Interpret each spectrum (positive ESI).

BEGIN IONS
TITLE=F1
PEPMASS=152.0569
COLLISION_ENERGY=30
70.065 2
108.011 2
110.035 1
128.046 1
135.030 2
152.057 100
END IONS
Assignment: Composition C5H6N5O+; not identified further. It comes off at 6.4 min.

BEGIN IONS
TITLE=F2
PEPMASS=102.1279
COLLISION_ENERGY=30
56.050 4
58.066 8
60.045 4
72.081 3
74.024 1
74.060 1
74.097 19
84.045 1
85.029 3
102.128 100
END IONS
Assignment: [M+H]+ of C6H15N; best candidate, uncertain: Triethylamine, CCN(CC)CC. Class: Organonitrogen compounds. It comes off at 6.4 min.
Ranked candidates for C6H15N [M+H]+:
- Triethylamine, CCN(CC)CC, p=0.69
- hexylamine, CCCCCCN, p=0.05
- not listed, p=0.26

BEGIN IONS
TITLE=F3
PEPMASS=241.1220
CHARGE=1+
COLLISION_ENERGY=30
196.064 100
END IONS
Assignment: Composition C8H21N2O4S+; not identified further. This scan alone may not settle the call. It comes off at 6.4 min.

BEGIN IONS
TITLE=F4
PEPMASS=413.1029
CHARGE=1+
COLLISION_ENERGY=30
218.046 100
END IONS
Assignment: Tentatively MES, O=S(=O)(O)CCN1CCOCC1 or a related isomer (C6H13NO4S, [2M+Na]+). Another ion of the same compound would help confirm this. It comes off at 6.4 min.

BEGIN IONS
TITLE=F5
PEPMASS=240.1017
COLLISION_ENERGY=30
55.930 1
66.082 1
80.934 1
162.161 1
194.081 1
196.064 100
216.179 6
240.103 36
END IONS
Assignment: Ranked ion formulas (unconfirmed): C7H18N3O4S+ 0.61. Top candidate: [M+H]+ of C7H17N3O4S. It comes off at 6.4 min.

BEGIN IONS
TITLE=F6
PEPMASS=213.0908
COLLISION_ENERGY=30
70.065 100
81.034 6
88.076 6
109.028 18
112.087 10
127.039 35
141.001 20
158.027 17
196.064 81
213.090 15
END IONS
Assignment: Best ion formula, uncertain: C6H17N2O4S+. This scan alone may not settle the call. It comes off at 6.4 min.
Ranked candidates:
- MES, O=S(=O)(O)CCN1CCOCC1 as [M+NH4]+, p=0.26
- NCCC(O)CNCCS(=O)(=O)O as [M+H]+ (in silico), p=0.03
- NCCCNCC(O)CS(=O)(=O)O as [M+H]+ (in silico), p=0.03
- not listed, p=0.68

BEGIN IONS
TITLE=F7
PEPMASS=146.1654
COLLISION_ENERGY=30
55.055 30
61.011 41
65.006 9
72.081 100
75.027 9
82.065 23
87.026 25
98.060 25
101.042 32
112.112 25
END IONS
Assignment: Likely spermidine, NCCCCNCCCN or a close isomer (C7H19N3, [M+H]+). The spectrum may be mixed. It comes off at 6.4 min.

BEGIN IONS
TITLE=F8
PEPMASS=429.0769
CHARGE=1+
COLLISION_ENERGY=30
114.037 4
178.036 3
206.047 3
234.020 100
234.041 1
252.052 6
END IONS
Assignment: Best ion formula, uncertain: C12H26KN2O8S2+. Another ion of the same compound would help confirm this. It comes off at 6.5 min.

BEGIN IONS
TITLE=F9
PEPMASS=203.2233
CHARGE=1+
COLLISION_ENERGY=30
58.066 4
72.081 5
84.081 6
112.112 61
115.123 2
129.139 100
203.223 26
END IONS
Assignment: Ion C10H27N4+, likely [M+H]+ of C10H26N4; structure open. Class: Organonitrogen compounds. It comes off at 6.5 min.
Ranked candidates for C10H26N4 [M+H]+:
- Spermine, NCCCNCCCCNCCCN, p=0.30
- not listed, p=0.70

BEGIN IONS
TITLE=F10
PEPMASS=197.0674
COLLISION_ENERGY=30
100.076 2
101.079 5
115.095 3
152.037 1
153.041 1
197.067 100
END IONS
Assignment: Composition C6H14NO4S+; not identified further. What was isolated is the M+1 isotope of that ion. It comes off at 6.5 min.

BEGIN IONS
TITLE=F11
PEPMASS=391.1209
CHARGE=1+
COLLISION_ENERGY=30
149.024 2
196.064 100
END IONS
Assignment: Likely MES, O=S(=O)(O)CCN1CCOCC1 (C6H13NO4S, [2M+H]+). Another ion of the same compound would help confirm this. It comes off at 6.5 min.

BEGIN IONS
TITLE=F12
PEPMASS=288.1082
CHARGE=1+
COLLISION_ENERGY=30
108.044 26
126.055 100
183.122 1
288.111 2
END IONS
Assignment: Ion C12H18NO7+, likely [M+H]+ of C12H17NO7; structure open. It comes off at 6.5 min.
Ranked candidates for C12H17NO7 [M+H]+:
- Innovanamine, Cc1nccc(O)c1OC1OC(CO)C(O)C(O)C1O, p=0.37
- COc1ccnc(OC2OC(CO)C(O)C(O)C2O)c1, p=0.05
- COc1cccnc1OC1OC(CO)C(O)C(O)C1O, p=0.03
- not listed, p=0.55

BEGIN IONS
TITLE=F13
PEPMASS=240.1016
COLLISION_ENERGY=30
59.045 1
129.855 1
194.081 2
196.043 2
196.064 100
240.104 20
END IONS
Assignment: Ranked ion formulas (unconfirmed): C7H18N3O4S+ 0.74. Top candidate: [M+H]+ of C7H17N3O4S. It comes off at 6.5 min.

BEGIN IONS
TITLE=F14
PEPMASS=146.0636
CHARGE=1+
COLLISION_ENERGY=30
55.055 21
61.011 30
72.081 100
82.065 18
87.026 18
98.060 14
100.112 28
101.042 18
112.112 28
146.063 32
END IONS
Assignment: Tentatively 5-methylsulfinylpentyl nitrile, C[S+]([O-])CCCCC#N or a related isomer (C6H11NOS, [M+H]+). Class: Sulfoxides. The spectrum may be mixed. It comes off at 6.5 min.
Ranked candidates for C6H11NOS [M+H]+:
- 5-methylsulfinylpentyl nitrile, C[S+]([O-])CCCCC#N, p=0.38
- not listed, p=0.62

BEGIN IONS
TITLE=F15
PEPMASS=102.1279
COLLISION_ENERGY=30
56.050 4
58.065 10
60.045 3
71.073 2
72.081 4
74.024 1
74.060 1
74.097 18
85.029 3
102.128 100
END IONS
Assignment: [M+H]+ of C6H15N; best candidate, uncertain: Triethylamine, CCN(CC)CC. Class: Organonitrogen compounds. It comes off at 6.5 min.
Ranked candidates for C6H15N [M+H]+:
- Triethylamine, CCN(CC)CC, p=0.52
- not listed, p=0.48

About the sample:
Organism or sample type: Arabidopsis thaliana
MS platform: Thermo Q Exactive HF hybrid Orbitrap
This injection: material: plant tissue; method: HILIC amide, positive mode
Project: Arabidopsis Nit1 knockout metabolomics
Repository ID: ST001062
